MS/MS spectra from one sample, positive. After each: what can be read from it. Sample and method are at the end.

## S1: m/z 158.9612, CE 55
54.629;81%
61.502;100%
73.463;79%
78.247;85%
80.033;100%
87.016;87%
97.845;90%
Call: Reads as inorganic or metal-containing ion. This scan alone may not settle the call. Retention time: 20.1 min.

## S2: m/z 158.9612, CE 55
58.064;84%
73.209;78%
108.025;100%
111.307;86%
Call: Reads as inorganic or metal-containing ion. This scan alone may not settle the call. Retention time: 20.2 min.

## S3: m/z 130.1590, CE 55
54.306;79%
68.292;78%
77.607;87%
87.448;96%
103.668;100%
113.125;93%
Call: Ion formula C8H20N+; adduct and structure open. This scan alone may not settle the call. Much of the strong signal is not assigned to this ion. Retention time: 20.4 min.

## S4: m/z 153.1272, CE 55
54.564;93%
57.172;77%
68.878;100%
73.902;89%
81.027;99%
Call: Best ion formula, uncertain: C10H17O+. Much of the strong signal is not assigned to this ion. Retention time: 20.4 min.

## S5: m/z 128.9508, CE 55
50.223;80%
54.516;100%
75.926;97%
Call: Reads as iron adduct ion (FeC2H3NO2+). This scan alone may not settle the call. Retention time: 20.3 min.

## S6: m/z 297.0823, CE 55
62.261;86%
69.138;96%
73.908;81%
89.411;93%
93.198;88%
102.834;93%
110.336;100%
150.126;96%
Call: Reads as siloxane background ion. This scan alone may not settle the call. Retention time: 20.4 min.

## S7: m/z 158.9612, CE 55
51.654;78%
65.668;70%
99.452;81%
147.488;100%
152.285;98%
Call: Reads as inorganic or metal-containing ion. This scan alone may not settle the call. Retention time: 20.4 min.

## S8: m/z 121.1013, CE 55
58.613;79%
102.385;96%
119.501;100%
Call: Ion formula C9H13+; adduct and structure open. This scan alone may not settle the call. Much of the strong signal is not assigned to this ion. Retention time: 20.4 min.

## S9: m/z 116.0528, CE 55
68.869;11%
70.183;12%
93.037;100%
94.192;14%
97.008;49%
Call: Reads as aluminium adduct ion (AlC3H9N2O+). This scan alone may not settle the call. Retention time: 20.2 min.

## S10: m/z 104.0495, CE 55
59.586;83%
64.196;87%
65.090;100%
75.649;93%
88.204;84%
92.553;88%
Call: Best ion formula, uncertain: C7H6N+. This scan alone may not settle the call. Much of the strong signal is not assigned to this ion. Retention time: 20.3 min.

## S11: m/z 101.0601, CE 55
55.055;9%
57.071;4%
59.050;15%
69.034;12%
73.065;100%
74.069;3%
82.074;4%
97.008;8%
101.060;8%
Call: Neutral losses: CO to 73.065, CH4O to 69.034, C2H2O to 59.050. Retention time: 20.5 min.

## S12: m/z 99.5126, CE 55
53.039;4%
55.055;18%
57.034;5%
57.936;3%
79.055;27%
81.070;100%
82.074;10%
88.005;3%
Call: Unknown. The spectrum may be mixed. Retention time: 20.1 min.

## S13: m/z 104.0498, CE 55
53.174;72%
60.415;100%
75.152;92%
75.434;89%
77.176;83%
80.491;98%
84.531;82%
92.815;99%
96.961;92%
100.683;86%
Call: Best ion formula, uncertain: C7H6N+. This scan alone may not settle the call. Much of the strong signal is not assigned to this ion. Retention time: 20.1 min.

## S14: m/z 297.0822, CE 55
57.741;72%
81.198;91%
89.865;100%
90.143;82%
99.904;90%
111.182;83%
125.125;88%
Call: Reads as siloxane background ion. This scan alone may not settle the call. Retention time: 20.2 min.

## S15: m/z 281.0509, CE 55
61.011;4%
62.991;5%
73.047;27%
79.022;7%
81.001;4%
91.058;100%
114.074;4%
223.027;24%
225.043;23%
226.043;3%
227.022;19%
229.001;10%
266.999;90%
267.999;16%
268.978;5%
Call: Reads as siloxane background ion. Retention time: 20.5 min.

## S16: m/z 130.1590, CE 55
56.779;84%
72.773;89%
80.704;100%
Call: Best ion formula, uncertain: C8H20N+. This scan alone may not settle the call. Much of the strong signal is not assigned to this ion. Retention time: 20.2 min.

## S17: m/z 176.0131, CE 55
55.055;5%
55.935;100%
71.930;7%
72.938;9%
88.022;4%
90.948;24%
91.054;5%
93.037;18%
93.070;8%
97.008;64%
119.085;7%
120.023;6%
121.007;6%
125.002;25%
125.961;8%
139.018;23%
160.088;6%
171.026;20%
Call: Reads as iron adduct ion (FeC5H12O3+). Retention time: 20.3 min.

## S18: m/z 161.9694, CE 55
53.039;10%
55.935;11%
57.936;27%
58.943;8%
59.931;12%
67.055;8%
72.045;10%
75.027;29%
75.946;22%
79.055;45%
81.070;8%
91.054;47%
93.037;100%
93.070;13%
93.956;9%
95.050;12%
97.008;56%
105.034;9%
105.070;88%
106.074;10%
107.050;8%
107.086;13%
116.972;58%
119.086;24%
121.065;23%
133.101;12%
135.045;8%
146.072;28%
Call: No annotation. Retention time: 20.2 min.

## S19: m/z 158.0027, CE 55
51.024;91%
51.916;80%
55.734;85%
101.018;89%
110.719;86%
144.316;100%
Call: Reads as inorganic or metal-containing ion. This scan alone may not settle the call. Retention time: 20.4 min.

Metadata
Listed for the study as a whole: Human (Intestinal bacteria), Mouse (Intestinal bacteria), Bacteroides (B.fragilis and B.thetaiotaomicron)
Instrument: Thermo Q-Exactive HF
Study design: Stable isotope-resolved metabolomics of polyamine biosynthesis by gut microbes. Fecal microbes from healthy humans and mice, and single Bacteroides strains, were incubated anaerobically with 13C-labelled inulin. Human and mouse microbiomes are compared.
Time: 24 h
Method: Fmoc-derivatization-LC-HRMS
Treatment: 13C-labelled inulin tracer
Material: microbial cells
Sample: sample source: Human feces
Title: Investigation of polyamine biosynthesis and metabolism in gut microbiome by stale isotope resolved metabolomics
